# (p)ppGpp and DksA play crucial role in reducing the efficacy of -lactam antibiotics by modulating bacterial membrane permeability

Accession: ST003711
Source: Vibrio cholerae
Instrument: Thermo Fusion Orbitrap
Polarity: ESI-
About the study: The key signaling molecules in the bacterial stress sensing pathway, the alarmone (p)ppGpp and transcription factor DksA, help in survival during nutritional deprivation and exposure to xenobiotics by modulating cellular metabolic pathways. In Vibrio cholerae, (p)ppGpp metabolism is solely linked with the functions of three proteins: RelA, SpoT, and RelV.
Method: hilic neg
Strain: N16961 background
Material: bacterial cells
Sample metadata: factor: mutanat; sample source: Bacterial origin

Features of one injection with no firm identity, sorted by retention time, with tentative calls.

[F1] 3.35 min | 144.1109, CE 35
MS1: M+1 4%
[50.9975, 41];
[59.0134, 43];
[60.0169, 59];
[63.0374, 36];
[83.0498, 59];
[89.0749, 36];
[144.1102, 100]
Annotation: Tentative composition C8H15O2-. The selected precursor is its M+1 isotope peak.

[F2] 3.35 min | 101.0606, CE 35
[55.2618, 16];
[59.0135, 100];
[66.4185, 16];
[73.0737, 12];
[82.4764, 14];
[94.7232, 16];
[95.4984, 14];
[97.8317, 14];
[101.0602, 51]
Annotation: Composition C5H9O2-; not identified further. A better scan would help confirm this. The spectrum may be mixed.

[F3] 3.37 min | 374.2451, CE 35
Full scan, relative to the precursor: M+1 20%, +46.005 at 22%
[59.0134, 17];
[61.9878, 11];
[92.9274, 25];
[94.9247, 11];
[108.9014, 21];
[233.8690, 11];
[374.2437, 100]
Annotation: Tentative composition C21H32N3O3-. This ion alone may not settle the call.
